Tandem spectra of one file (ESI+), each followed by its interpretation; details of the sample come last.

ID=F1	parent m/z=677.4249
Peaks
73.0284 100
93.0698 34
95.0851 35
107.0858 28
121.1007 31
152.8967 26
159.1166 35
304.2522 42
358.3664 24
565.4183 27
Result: Ion formula probably C38H61O10+. Confidence 0.74.
Peak assignments: m/z 159.1166 C12H15+ | m/z 121.1007 C9H13+ | m/z 107.0858 C8H11+ | m/z 95.0851 C7H11+ | m/z 93.0698 C7H9+ | m/z 73.0284 C3H5O2+
Ranked candidates for C38H60O10 [M+H]+: 0.20 CC(=O)OC(C)(C)C1OC23OC1(C)CC(C)C2C1(C)CCC24CC25CCC(OC2OCC(O)C(O)C2O)C(C)(C)C5CCC4C1(C)C3O | 0.05 CCC(=O)OC(C)(C)C1OC23OC1CC(C)C2C1(C)CCC24CC25CCC(OC2OCC(O)C(O)C2O)C(C)(C)C5CCC4C1(C)C3O | 0.03 CC(=O)OC1C2OC3(C(C)(C)O)CCC(C)(O3)C2C2(C)CCC34CC35CCC(OC3OCC(O)C(O)C3O)C(C)(C)C5(C)CCC4C12C | 0.72 other

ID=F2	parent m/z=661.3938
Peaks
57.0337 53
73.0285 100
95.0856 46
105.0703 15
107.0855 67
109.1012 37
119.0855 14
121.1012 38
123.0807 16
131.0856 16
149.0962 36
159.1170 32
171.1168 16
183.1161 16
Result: Likely formula C37H56O10 ([M+H]+, ion C37H57O10+). Class: Steroids and steroid derivatives. Confidence 0.89.
Peak assignments: m/z 183.1161 C14H15+ | m/z 171.1168 C13H15+ | m/z 159.1170 C12H15+ | m/z 149.0962 C10H13O+ | m/z 131.0856 C10H11+ | m/z 123.0807 C8H11O+ | m/z 121.1012 C9H13+ | m/z 119.0855 C9H11+ | m/z 109.1012 C8H13+ | m/z 107.0855 C8H11+ | m/z 105.0703 C8H9+ | m/z 95.0856 C7H11+ | m/z 73.0285 C3H5O2+ | m/z 57.0337 C3H5O+

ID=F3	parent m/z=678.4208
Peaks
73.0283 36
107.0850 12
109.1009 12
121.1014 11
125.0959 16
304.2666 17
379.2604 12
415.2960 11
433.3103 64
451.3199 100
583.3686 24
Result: Likely formula C37H56O10 ([M+NH4]+, ion C37H60NO10+). Confidence 0.86.
Peak assignments: m/z 451.3199 C30H43O3+ | m/z 125.0959 C8H13O+ | m/z 121.1014 C9H13+ | m/z 109.1009 C8H13+ | m/z 107.0850 C8H11+ | m/z 73.0283 C3H5O2+
Ranked candidates for C37H56O10 [M+NH4]+: 0.25 Cimiracemoside J, C=C(C)C1OC23OC1CC(C)C2C1(C)C(OC(C)=O)CC24CC25CCC(OC2OCC(O)C(O)C2O)C(C)(C)C5CCC4C1(C)C3O | 0.09 26-Deoxyactein, CC(=O)OC1CC23CC24CCC(OC2OCC(O)C(O)C2O)C(C)(C)C4CCC3C2(C)CC3OC4(CC(C)C3C12C)OCC1(C)OC14 | 0.08 CC(=O)OC(C)(C)C1OC23OC1CC(C)C2C1(C)CCC24CC25CCC(OC2OCC(O)C(O)C2O)C(C)(C)C5CC=C4C1(C)C3O | 0.07 CC(=O)OC1C(O)COC(OC2CCC34CC35CCC3(C)C6C(C)CC7OC6(OC7C(C)(C)O)C(O)C3(C)C5=CCC4C2(C)C)C1O | 0.51 other

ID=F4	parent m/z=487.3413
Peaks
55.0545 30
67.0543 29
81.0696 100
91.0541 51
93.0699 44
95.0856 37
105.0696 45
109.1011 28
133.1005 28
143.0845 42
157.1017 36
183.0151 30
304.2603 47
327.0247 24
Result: Ion formula probably C30H47O5+. Confidence 0.79.
Peak assignments: m/z 157.1017 C12H13+ | m/z 143.0845 C11H11+ | m/z 133.1005 C10H13+ | m/z 109.1011 C8H13+ | m/z 105.0696 C8H9+ | m/z 95.0856 C7H11+ | m/z 93.0699 C7H9+ | m/z 91.0541 C7H7+ | m/z 81.0696 C6H9+ | m/z 67.0543 C5H7+ | m/z 55.0545 C4H7+
Ranked candidates for C30H46O5 [M+H]+: 0.11 C=C(C=CC=C(CO)C1CCC2(C(CCCO)C(=C(C)C=O)CCC2(C)O)C1O)CCC=C(C)C | 0.05 rhabdastrellin B, CC(C=CC(O)C(C)(C)O)=CC=CC(C)=C1C(=O)CC2C1(C)CCC1C(C)(CO)C(O)CCC21C | 0.04 CC(C)=CCCC(C)=CC1C=C(CO)C2CCC3(C(CCCO)C(=C(C)C=O)CCC3(C)O)C2O1 | 0.80 other
